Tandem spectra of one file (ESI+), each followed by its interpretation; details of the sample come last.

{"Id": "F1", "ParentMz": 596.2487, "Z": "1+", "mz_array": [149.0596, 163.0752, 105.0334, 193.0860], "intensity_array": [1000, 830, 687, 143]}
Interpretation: Likely formula C32H34O10 ([M+NH4]+, ion C32H38NO10+). tR 391 s.
Fragment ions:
105.0334: C7H5O+
149.0596: C9H9O2+
163.0752: C10H11O2+
193.0860: C11H13O3+

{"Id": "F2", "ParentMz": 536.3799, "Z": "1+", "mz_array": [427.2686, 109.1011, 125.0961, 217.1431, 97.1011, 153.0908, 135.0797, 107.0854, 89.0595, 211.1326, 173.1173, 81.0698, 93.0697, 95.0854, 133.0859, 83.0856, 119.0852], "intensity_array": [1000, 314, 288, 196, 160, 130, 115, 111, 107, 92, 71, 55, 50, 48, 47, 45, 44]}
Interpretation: By mass alone: 173.1173 C9H17O3+, 109.1011 C8H13+, 107.0854 C8H11+, 97.1011 C7H13+, 89.0595 C4H9O2+, 81.0698 C6H9+. Candidate ion formulas, none certain: C27H54NO9+ (85% of fragment height). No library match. tR 392 s.

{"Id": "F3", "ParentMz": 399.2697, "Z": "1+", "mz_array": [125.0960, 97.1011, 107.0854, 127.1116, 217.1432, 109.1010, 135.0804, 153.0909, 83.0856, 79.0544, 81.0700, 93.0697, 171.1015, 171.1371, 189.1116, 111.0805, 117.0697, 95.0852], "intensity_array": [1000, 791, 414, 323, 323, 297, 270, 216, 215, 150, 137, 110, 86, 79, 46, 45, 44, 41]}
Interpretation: By mass alone: 171.1015 C9H15O3+, 127.1116 C8H15O+, 109.1010 C8H13+, 107.0854 C8H11+, 97.1011 C7H13+, 93.0697 C7H9+, 83.0856 C6H11+, 81.0700 C6H9+, 79.0544 C6H7+. No formula scored well. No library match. tR 392 s.

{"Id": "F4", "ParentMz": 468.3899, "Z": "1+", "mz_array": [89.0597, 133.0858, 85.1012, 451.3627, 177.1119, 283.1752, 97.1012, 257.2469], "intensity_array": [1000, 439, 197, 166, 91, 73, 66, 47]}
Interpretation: Likely formula C24H50O7 ([M+NH4]+, ion C24H54NO7+). tR 396 s.
Fragment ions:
85.1012: C6H13+
97.1012: C7H13+
257.2469: C16H33O2+
283.1752: C12H27O7+
451.3627: C24H51O7+ (NH3 lost)
Chance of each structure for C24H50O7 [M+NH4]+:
Hexaethylene glycol monododecyl ether, CCCCCCCCCCCCOCCOCCOCCOCCOCCOCCO (38%)
CCCCCCCCCCC(C)OCCOCCOCCOCCOCCOCCO (in silico) (5%)
not listed (57%)

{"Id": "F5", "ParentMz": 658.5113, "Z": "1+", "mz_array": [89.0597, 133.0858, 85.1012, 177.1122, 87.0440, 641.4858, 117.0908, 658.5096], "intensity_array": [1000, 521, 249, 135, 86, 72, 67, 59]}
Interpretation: [M+NH4]+ of C33H68O11; a weak lead is C13-Alcohol-10-ethoxylate, CCCCCCCCCCCCCOCCOCCOCCOCCOCCOCCOCCOCCOCCOCCO or something close to it. tR 397 s.
Fragment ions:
85.1012: C6H13+
87.0440: C4H7O2+
89.0597: C4H9O2+
117.0908: C6H13O2+
133.0858: C6H13O3+
177.1122: C8H17O4+
658.5096: C33H72NO11+ (precursor)
Chance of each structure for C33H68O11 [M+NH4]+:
C13-Alcohol-10-ethoxylate, CCCCCCCCCCCCCOCCOCCOCCOCCOCCOCCOCCOCCOCCOCCO (41%)
CC(C)CCCCCCCCCCOCCOCCOCCOCCOCCOCCOCCOCCOCCOCCO (5%)
not listed (54%)

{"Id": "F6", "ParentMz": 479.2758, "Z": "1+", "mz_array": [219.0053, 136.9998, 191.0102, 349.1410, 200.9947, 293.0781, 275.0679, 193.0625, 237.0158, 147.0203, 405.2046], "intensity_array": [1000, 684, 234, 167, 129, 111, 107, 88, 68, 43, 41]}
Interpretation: Candidate ion formulas, none certain: C23H44O8P+ (95% of fragment height); C28H40NaO5+ (95% of fragment height). If right, neutral C23H43O8P, [M+H]+. Assuming C23H44O8P+: main product ions: 405.2046 C19H34O7P+, 349.1410 C15H26O7P+, 293.0781 C11H18O7P+, 237.0158 C7H10O7P+, 219.0053 C7H8O6P+, 200.9947 C7H6O5P+, 193.0625 C7H14O4P+, 191.0102 C6H8O5P+, 147.0203 C5H8O3P+, 136.9998 C3H6O4P+. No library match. tR 400 s.

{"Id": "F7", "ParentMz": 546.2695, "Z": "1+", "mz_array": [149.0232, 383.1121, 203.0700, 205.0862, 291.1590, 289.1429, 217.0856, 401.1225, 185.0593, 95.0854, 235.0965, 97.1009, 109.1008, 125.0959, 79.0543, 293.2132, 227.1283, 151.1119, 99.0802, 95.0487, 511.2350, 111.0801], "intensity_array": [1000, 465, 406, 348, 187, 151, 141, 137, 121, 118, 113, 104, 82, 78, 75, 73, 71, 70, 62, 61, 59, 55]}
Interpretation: Likely formula C29H36O9 ([M+NH4]+, ion C29H40NO9+). tR 401 s.
Fragment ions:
79.0543: C6H7+
95.0487: C6H7O+
95.0854: C7H11+
97.1009: C7H13+
99.0802: C6H11O+
109.1008: C8H13+
111.0801: C7H11O+
149.0232: C8H5O3+
151.1119: C10H15O+
185.0593: C12H9O2+
203.0700: C12H11O3+
205.0862: C12H13O3+
217.0856: C13H13O3+
227.1283: C12H19O4+
235.0965: C13H15O4+
289.1429: C17H21O4+
291.1590: C17H23O4+
401.1225: C21H21O8+

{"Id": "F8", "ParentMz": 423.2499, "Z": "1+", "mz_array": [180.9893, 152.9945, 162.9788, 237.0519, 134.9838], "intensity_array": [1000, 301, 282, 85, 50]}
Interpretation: [M+H]+ of C20H39O7P; best candidate, uncertain: dibutyl 2-dibutoxyphosphorylbutanedioate, CCCCOC(=O)CC(C(=O)OCCCC)P(=O)(OCCCC)OCCCC. tR 404 s.
Fragment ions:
134.9838: C3H4O4P+
152.9945: C3H6O5P+
162.9788: C4H4O5P+
180.9893: C4H6O6P+
237.0519: C8H14O6P+
Chance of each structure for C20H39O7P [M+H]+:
dibutyl 2-dibutoxyphosphorylbutanedioate, CCCCOC(=O)CC(C(=O)OCCCC)P(=O)(OCCCC)OCCCC (64%)
not listed (36%)

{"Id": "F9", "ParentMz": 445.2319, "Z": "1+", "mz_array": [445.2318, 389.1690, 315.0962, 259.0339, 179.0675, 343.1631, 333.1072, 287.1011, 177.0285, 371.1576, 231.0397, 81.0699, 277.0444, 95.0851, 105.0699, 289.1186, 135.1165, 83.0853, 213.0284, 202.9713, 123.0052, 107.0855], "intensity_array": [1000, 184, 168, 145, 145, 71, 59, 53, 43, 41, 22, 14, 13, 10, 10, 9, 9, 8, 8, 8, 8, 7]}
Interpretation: [M+Na]+ of C20H39O7P; best candidate, uncertain: dibutyl 2-dibutoxyphosphorylbutanedioate, CCCCOC(=O)CC(C(=O)OCCCC)P(=O)(OCCCC)OCCCC. tR 404 s.
Fragment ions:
81.0699: C6H9+
83.0853: C6H11+
95.0851: C7H11+
105.0699: C8H9+
107.0855: C8H11+
123.0052: C4H4NaO3+
135.1165: C10H15+
177.0285: C4H11NaO4P+
179.0675: C8H12NaO3+
202.9713: C4H5NaO6P+
213.0284: C7H11NaO4P+
231.0397: C7H13NaO5P+
259.0339: C8H13NaO6P+
277.0444: C8H15NaO7P+
287.1011: C11H21NaO5P+
289.1186: C13H22O5P+
315.0962: C12H21NaO6P+
333.1072: C12H23NaO7P+
343.1631: C15H29NaO5P+
371.1576: C16H29NaO6P+ (C4H10O lost)
389.1690: C16H31NaO7P+ (C4H8 lost)
445.2318: C20H39NaO7P+ (precursor)
Chance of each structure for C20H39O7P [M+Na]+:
dibutyl 2-dibutoxyphosphorylbutanedioate, CCCCOC(=O)CC(C(=O)OCCCC)P(=O)(OCCCC)OCCCC (54%)
CC(C)COC(=O)CC(C(=O)OCC(C)C)P(=O)(OCC(C)C)OCC(C)C (in silico) (6%)
not listed (40%)

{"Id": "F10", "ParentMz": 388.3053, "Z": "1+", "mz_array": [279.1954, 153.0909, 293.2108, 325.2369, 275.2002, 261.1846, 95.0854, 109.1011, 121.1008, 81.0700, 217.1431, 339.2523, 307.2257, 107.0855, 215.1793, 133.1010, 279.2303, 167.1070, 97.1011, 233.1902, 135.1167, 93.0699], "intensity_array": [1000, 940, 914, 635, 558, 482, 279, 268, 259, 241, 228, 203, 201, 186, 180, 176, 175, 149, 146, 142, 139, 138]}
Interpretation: Likely formula C21H38O5 ([M+NH4]+, ion C21H42NO5+). tR 405 s.
Fragment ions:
81.0700: C6H9+
93.0699: C7H9+
95.0854: C7H11+
97.1011: C7H13+
107.0855: C8H11+
109.1011: C8H13+
133.1010: C10H13+
135.1167: C10H15+
153.0909: C9H13O2+
167.1070: C10H15O2+
217.1431: C11H21O4+
275.2002: C18H27O2+
279.2303: C18H31O2+
293.2108: C18H29O3+ (C3H13NO2 lost)
307.2257: C19H31O3+ (C2H11NO2 lost)
325.2369: C19H33O4+ (C2H9NO lost)
339.2523: C20H35O4+ (CH7NO lost)
Chance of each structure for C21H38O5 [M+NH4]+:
diethyl 9-oxoheptadecanedioate, CCOC(=O)CCCCCCCC(=O)CCCCCCCC(=O)OCC (45%)
diethyl 3-methyl-5-oxohexadecanedioate, CCOC(=O)CCCCCCCCCCC(=O)CC(C)CC(=O)OCC (3%)
not listed (52%)

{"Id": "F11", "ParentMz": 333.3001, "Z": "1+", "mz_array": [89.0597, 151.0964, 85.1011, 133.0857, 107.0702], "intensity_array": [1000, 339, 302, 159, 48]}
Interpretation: [M+H]+ of C19H40O4; a weak lead is 2-[2-(2-tridecoxyethoxy)ethoxy]ethanol, CCCCCCCCCCCCCOCCOCCOCCO or something close to it. tR 406 s.
Fragment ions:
85.1011: C6H13+
107.0702: C4H11O3+
151.0964: C6H15O4+
Chance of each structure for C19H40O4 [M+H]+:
2-[2-(2-tridecoxyethoxy)ethoxy]ethanol, CCCCCCCCCCCCCOCCOCCOCCO (61%)
2-[2-[2-(11-methyldodecoxy)ethoxy]ethoxy]ethanol, CC(C)CCCCCCCCCCOCCOCCOCCO (4%)
not listed (35%)

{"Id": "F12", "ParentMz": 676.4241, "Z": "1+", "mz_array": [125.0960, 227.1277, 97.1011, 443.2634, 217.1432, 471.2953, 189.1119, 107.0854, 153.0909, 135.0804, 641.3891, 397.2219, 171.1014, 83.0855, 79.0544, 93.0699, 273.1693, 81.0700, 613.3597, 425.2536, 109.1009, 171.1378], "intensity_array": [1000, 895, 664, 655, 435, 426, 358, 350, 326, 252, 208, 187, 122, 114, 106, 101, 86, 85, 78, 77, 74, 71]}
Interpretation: Likely formula C34H58O12 ([M+NH4]+, ion C34H62NO12+). tR 410 s.
Fragment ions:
79.0544: C6H7+
81.0700: C6H9+
83.0855: C6H11+
93.0699: C7H9+
97.1011: C7H13+
107.0854: C8H11+
109.1009: C8H13+
153.0909: C9H13O2+
171.1014: C9H15O3+
171.1378: C10H19O2+
189.1119: C9H17O4+
217.1432: C11H21O4+
227.1277: C12H19O4+
273.1693: C14H25O5+
397.2219: C21H33O7+
425.2536: C23H37O7+
443.2634: C23H39O8+
471.2953: C25H43O8+
613.3597: C32H53O11+ (C2H9NO lost)
641.3891: C34H57O11+ (H2O + NH3 lost)

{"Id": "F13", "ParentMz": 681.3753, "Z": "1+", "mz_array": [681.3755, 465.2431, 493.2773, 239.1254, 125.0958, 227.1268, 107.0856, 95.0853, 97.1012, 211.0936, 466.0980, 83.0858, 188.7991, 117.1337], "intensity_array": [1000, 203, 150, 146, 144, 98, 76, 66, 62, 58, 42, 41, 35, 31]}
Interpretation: By mass alone: 107.0856 C8H11+, 97.1012 C7H13+, 95.0853 C7H11+, 83.0858 C6H11+. No formula scored well. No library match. tR 410 s.

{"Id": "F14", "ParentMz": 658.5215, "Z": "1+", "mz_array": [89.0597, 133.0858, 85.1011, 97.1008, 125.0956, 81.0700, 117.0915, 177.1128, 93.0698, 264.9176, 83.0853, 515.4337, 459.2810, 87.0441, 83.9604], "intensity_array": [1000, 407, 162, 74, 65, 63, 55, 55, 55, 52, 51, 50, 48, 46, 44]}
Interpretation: By mass alone: 133.0858 C6H13O3+, 117.0915 C6H13O2+, 97.1008 C7H13+, 93.0698 C7H9+, 89.0597 C4H9O2+, 85.1011 C6H13+, 83.0853 C6H11+, 81.0700 C6H9+. No formula scored well. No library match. tR 411 s.

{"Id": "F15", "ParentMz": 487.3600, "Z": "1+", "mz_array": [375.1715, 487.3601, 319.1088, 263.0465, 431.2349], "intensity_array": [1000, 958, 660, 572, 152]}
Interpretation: The ion is C25H52NaO7+. This ion alone may not settle the call. Much of the strong signal is not assigned to this ion. tR 411 s.

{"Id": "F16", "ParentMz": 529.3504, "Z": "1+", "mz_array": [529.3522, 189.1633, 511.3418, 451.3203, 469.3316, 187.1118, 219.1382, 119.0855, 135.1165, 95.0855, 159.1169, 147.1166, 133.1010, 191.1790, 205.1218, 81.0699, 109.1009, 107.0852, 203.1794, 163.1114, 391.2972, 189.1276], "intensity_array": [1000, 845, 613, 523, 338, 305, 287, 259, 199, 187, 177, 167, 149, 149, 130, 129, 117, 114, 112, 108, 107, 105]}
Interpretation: Best ion formula, uncertain: C30H50NaO6+. This scan alone may not settle the call. tR 413 s.
Fragment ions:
81.0699: C6H9+
95.0855: C7H11+
107.0852: C8H11+
109.1009: C8H13+
119.0855: C9H11+
133.1010: C10H13+
135.1165: C10H15+
147.1166: C11H15+
159.1169: C12H15+
163.1114: C11H15O+
187.1118: C13H15O+
189.1276: C13H17O+
189.1633: C14H21+
191.1790: C14H23+
203.1794: C15H23+
205.1218: C13H17O2+
219.1382: C14H19O2+
391.2972: C26H40NaO+
451.3203: C30H43O3+ (H7NaO3 lost)
469.3316: C30H45O4+ (H5NaO2 lost)
529.3522: C30H50NaO6+ (precursor)

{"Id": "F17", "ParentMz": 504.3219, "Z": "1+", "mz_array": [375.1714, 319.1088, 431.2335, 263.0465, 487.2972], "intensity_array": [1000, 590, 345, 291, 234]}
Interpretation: [M+NH4]+ of C29H43O4P; best candidate, uncertain: CC(C)(C)c1cc2c(c(C(C)(C)C)c1)OP(=O)(O)Oc1c(cc(C(C)(C)C)cc1C(C)(C)C)C2. tR 414 s.
Fragment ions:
263.0465: C13H12O4P+
319.1088: C17H20O4P+
375.1714: C21H28O4P+
431.2335: C25H36O4P+ (C4H11N lost)
487.2972: C29H44O4P+ (NH3 lost)
Chance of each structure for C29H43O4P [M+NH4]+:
CC(C)(C)c1cc2c(c(C(C)(C)C)c1)OP(=O)(O)Oc1c(cc(C(C)(C)C)cc1C(C)(C)C)C2 (63%)
not listed (37%)

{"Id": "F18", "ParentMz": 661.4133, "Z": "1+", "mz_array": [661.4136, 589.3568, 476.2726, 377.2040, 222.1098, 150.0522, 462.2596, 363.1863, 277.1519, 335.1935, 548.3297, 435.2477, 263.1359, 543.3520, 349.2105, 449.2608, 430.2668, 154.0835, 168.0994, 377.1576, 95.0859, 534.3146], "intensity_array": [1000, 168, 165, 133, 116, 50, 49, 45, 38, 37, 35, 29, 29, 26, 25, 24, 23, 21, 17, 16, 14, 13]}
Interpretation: Likely formula C33H58N4O8 ([M+Na]+, ion C33H58N4NaO8+). tR 417 s.
Fragment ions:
95.0859: C7H11+
150.0522: C6H9NNaO2+
154.0835: C6H13NNaO2+
168.0994: C7H15NNaO2+
222.1098: C10H17NNaO3+
277.1519: C13H22N2NaO3+
430.2668: C22H37N3NaO4+
462.2596: C24H36N3O6+
476.2726: C23H39N3NaO6+
548.3297: C27H47N3NaO7+
661.4136: C33H58N4NaO8+ (precursor)
Chance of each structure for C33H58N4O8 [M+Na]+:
Sporidesmolide-I, CC(C)CC1N=C(O)C(C(C)C)N=C(O)C(C(C)C)OC(=O)C(CC(C)C)N(C)C(=O)C(C(C)C)N=C(O)C(C(C)C)OC1=O (16%)
CC(C)CC1NC(=O)C(C(C)C)NC(=O)CC(C)COC(=O)C(CC(C)C)N(C)C(=O)C(C(C)C)NC(=O)C(C(C)C)OC1=O (14%)
not listed (70%)

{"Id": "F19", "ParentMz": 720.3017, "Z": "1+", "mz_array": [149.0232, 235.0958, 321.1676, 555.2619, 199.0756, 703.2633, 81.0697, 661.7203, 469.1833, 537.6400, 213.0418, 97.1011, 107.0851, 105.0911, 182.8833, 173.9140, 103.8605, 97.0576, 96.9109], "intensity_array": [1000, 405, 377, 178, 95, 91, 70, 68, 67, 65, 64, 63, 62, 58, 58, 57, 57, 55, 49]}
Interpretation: Best ion formula, uncertain: C39H46NO12+. tR 417 s.
Fragment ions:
81.0697: C6H9+
97.1011: C7H13+
105.0911: C5H13O2+
107.0851: C8H11+
149.0232: C8H5O3+
199.0756: C13H11O2+
235.0958: C13H15O4+
469.1833: C26H29O8+
555.2619: C34H37NO6+•

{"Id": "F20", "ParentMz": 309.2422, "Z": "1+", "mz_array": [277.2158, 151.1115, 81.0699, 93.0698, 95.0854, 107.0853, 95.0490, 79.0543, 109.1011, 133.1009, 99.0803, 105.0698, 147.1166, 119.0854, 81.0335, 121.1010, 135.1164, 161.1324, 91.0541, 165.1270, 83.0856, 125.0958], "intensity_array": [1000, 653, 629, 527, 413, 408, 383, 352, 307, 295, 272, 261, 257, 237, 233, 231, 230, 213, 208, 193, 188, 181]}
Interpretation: Likely the lipid FA 18:3;O methyl ester (C19H32O3, [M+H]+). tR 418 s.
Fragment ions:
79.0543: C6H7+
81.0335: C5H5O+
81.0699: C6H9+
83.0856: C6H11+
91.0541: C7H7+
93.0698: C7H9+
95.0490: C6H7O+
95.0854: C7H11+
99.0803: C6H11O+
105.0698: C8H9+
107.0853: C8H11+
109.1011: C8H13+
119.0854: C9H11+
133.1009: C10H13+
135.1164: C10H15+
147.1166: C11H15+
151.1115: C10H15O+
161.1324: C12H17+
165.1270: C11H17O+
277.2158: C18H29O2+ (CH4O lost)

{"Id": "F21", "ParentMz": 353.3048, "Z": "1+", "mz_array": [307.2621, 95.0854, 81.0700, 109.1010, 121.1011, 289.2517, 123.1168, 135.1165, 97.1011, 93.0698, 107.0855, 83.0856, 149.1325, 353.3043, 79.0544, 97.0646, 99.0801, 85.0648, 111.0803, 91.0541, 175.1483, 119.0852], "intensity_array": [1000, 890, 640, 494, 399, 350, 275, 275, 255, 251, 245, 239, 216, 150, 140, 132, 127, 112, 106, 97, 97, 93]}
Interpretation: A weak lead: FA 20:2;O ethyl ester, C22H40O3, [M+H]+. tR 419 s.
Fragment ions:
79.0544: C6H7+
81.0700: C6H9+
83.0856: C6H11+
85.0648: C5H9O+
91.0541: C7H7+
93.0698: C7H9+
95.0854: C7H11+
97.0646: C6H9O+
97.1011: C7H13+
99.0801: C6H11O+
107.0855: C8H11+
109.1010: C8H13+
111.0803: C7H11O+
119.0852: C9H11+
123.1168: C9H15+
135.1165: C10H15+
149.1325: C11H17+
175.1483: C13H19+
289.2517: C20H33O+ (C2H8O2 lost)
307.2621: C20H35O2+ (C2H6O lost)
353.3043: C22H41O3+ (precursor)

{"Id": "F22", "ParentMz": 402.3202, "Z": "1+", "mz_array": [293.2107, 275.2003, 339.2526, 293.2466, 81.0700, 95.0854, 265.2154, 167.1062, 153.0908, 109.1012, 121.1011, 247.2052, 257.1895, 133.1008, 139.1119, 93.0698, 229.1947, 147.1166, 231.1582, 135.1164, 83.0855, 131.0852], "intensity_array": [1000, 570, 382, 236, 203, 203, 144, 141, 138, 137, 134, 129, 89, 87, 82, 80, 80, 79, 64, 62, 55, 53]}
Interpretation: Likely formula C22H40O5 ([M+NH4]+, ion C22H44NO5+). Much of the strong signal is not assigned to this ion. tR 420 s.

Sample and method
Source given for the study: Homo sapiens
MS platform: Q Exactive
Sample: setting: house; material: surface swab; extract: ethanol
Data set: Homechem LCMS data
Tags: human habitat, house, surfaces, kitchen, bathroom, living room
